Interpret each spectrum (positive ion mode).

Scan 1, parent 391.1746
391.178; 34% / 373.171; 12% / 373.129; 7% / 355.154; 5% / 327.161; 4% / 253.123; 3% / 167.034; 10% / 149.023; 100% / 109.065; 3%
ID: C21H27O7+; most likely C21H26O7 as [M+H]+. No structure assigned. RT 4.8 min.
Chance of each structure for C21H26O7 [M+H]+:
0.24 Salvinorin B, COC(=O)C1CC(O)C(=O)C2C1(C)CCC1C(=O)OC(c3ccoc3)CC12C
0.10 C=C1CC23CC1(O)CCC2C12C=COC(O1)C(C)(C(=O)OC)C2C3C(=O)OC
0.06 CCOC(=O)C1CC(O)CC2C1C1CC3(OC(c4ccoc4)CC23C)C(=O)O1
0.60 something else
Peak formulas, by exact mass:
149.023 C8H5O3+
167.034 C8H7O4+
355.154 C21H23O5+
391.178 C21H27O7+ precursor

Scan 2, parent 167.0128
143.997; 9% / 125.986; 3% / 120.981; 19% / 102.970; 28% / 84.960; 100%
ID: Likely inorganic or metal-containing ion. RT 4.8 min.

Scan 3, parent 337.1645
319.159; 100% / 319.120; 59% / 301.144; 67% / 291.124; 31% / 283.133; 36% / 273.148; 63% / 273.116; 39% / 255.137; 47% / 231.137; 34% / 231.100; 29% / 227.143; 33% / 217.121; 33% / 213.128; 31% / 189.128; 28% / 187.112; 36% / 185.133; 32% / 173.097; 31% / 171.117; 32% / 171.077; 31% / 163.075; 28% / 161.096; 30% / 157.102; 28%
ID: Precursor loses 2 H2O to 301.144, 3 H2O to 283.133, CH2O2 + H2O to 273.148, C6H12O6 to 157.102. Fragments with one fitting formula: 171.117 C13H15+, 157.102 C12H13+. Formula: undetermined. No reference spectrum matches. RT 4.8 min.

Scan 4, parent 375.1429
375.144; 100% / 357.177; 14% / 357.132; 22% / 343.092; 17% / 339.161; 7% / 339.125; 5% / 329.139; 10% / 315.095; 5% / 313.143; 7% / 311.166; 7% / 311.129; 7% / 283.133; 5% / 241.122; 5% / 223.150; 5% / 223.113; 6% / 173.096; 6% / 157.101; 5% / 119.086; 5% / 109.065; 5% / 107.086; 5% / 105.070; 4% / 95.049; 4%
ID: The ion is C20H23O7+. A better scan would help confirm this. RT 4.8 min.
Peak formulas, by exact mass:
95.049 C6H7O+
105.070 C8H9+
107.086 C8H11+
109.065 C7H9O+
119.086 C9H11+
157.101 C12H13+
173.096 C12H13O+
223.113 C16H15O+
241.122 C16H17O2+
283.133 C18H19O3+
313.143 C19H21O4+
329.139 C19H21O5+
375.144 C20H23O7+ precursor

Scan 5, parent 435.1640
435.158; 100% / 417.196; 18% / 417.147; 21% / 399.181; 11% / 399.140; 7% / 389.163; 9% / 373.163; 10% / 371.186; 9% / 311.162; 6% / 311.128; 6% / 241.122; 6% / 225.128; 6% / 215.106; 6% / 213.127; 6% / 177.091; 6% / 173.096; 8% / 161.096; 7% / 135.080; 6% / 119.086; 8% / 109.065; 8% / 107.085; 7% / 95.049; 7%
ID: Fragments with one fitting formula: 135.080 C9H11O+, 119.086 C9H11+, 109.065 C7H9O+, 107.085 C8H11+, 95.049 C6H7O+. Formula: undetermined. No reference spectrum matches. RT 4.8 min.

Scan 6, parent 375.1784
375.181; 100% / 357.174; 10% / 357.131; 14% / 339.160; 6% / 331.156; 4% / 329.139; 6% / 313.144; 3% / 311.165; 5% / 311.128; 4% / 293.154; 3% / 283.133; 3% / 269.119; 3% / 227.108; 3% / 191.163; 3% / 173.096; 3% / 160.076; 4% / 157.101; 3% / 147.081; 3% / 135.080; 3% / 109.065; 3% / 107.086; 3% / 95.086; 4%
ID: Fragments with one fitting formula: 157.101 C12H13+, 135.080 C9H11O+, 109.065 C7H9O+, 107.086 C8H11+, 95.086 C7H11+. Formula: undetermined. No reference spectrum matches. RT 4.9 min.

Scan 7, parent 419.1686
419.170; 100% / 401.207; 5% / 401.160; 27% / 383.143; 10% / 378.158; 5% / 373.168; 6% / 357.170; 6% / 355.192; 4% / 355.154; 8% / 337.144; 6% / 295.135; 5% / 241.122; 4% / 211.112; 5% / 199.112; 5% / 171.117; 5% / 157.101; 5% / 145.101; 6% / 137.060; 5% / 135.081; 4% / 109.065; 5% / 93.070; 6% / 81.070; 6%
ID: Best ion formula, uncertain: C22H27O8+. A better scan would help confirm this. RT 4.9 min.
Peak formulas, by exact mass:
81.070 C6H9+
93.070 C7H9+
109.065 C7H9O+
135.081 C9H11O+
137.060 C8H9O2+
145.101 C11H13+
157.101 C12H13+
171.117 C13H15+
199.112 C14H15O+
211.112 C15H15O+
241.122 C16H17O2+
337.144 C21H21O4+
355.154 C21H23O5+
357.170 C21H25O5+
401.160 C22H25O7+
419.170 C22H27O8+ precursor

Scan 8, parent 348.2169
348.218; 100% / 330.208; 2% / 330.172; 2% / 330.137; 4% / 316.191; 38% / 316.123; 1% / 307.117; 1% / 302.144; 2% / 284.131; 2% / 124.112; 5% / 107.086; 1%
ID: C20H30NO4+; most likely C20H29NO4 as [M+H]+. No structure assigned. RT 4.9 min.
Peak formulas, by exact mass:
124.112 C8H14N+
316.191 C19H26NO3+
348.218 C20H30NO4+ precursor

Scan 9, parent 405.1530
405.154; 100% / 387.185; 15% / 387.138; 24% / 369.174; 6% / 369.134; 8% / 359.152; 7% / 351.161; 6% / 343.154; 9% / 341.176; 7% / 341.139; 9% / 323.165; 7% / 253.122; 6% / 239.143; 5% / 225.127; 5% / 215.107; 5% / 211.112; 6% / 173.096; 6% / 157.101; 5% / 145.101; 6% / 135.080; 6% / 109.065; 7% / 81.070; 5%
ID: Best ion formula, uncertain: C21H25O8+. A better scan would help confirm this. RT 4.9 min.
Peak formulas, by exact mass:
81.070 C6H9+
109.065 C7H9O+
135.080 C9H11O+
145.101 C11H13+
157.101 C12H13+
173.096 C12H13O+
211.112 C15H15O+
215.107 C14H15O2+
225.127 C16H17O+
239.143 C17H19O+
253.122 C17H17O2+
341.139 C20H21O5+
343.154 C20H23O5+
369.134 C21H21O6+
405.154 C21H25O8+ precursor

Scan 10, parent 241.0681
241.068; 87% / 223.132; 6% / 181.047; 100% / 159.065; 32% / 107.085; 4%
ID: Likely triacetin, CC(=O)OCC(COC(C)=O)OC(C)=O (C9H14O6, [M+Na]+). Class: Glycerolipids. RT 5.0 min.
Chance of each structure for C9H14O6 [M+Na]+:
0.89 triacetin, CC(=O)OCC(COC(C)=O)OC(C)=O
0.11 something else
Peak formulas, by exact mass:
159.065 C7H11O4+
181.047 C7H10NaO4+
241.068 C9H14NaO6+ precursor

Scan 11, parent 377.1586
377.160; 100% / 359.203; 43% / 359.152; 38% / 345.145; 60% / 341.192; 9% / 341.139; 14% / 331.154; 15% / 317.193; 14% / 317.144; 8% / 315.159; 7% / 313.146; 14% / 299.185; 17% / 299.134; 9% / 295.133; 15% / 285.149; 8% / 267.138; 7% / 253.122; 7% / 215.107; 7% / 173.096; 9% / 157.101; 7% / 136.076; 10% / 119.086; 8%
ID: C20H25O7+; most likely C20H24O7 as [M+H]+. No structure assigned. RT 5.0 min.

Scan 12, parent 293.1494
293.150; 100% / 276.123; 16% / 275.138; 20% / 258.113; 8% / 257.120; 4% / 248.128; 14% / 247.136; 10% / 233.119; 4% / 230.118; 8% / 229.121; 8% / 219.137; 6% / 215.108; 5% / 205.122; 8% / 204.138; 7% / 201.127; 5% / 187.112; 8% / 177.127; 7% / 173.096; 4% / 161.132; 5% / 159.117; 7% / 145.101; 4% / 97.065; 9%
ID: C15H21N2O4+; most likely C15H20N2O4 as [M+H]+. No structure assigned. RT 5.0 min.
Peak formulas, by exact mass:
97.065 C6H9O+
145.101 C11H13+
159.117 C12H15+
161.132 C12H17+
173.096 C12H13O+
177.127 C12H17O+
187.112 C13H15O+
201.127 C14H17O+
204.138 C13H18NO+
205.122 C13H17O2+
215.108 C14H15O2+
219.137 C14H19O2+
230.118 C14H16NO2+
248.128 C14H18NO3+
258.113 C15H16NO3+
276.123 C15H18NO4+
293.150 C15H21N2O4+ precursor

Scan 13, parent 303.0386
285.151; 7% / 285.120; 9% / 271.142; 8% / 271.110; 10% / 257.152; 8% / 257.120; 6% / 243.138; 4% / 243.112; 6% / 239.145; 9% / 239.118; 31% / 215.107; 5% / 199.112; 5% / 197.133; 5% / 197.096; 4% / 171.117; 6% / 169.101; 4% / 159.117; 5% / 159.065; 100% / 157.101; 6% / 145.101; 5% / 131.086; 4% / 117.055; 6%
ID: Fragments with one fitting formula: 159.065 C7H11O4+, 117.055 C5H9O3+. Formula: undetermined. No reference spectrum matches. RT 5.0 min.

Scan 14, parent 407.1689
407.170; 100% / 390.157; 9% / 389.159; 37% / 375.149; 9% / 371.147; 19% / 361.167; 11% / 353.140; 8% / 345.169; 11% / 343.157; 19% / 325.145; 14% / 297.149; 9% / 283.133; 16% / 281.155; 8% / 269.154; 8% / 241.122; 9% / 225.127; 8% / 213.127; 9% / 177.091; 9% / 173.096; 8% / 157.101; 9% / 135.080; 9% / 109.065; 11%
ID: C21H27O8+; most likely C21H26O8 as [M+H]+. No structure assigned. A better scan would help confirm this. RT 5.0 min.
Peak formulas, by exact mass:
109.065 C7H9O+
135.080 C9H11O+
157.101 C12H13+
173.096 C12H13O+
177.091 C11H13O2+
213.127 C15H17O+
225.127 C16H17O+
241.122 C16H17O2+
269.154 C18H21O2+
281.155 C19H21O2+
283.133 C18H19O3+
297.149 C19H21O3+
325.145 C20H21O4+
345.169 C20H25O5+
353.140 C21H21O5+
389.159 C21H25O7+
407.170 C21H27O8+ precursor

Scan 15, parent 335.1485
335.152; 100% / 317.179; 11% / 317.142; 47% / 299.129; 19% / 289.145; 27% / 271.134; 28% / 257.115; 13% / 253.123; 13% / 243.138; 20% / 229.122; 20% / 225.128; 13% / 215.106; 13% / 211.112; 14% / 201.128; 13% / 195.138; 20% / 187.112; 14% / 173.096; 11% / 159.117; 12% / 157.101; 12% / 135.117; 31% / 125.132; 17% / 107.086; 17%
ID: Precursor loses 2 H2O to 299.129, CH2O2 + H2O to 271.134, C6H10O5 to 173.096, C6H8O6 to 159.117. Fragments with one fitting formula: 159.117 C12H15+, 157.101 C12H13+, 135.117 C10H15+, 125.132 C9H17+, 107.086 C8H11+. Formula: undetermined. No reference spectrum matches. RT 5.1 min.

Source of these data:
Source given for the study: environmental samples
Instrument: Q Exactive
Material: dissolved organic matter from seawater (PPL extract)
Extract: solid phase extraction (PPL), methanol
Setting: oxycline
Method: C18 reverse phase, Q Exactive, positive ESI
Data set: Lab ETNP 2017 and 2018
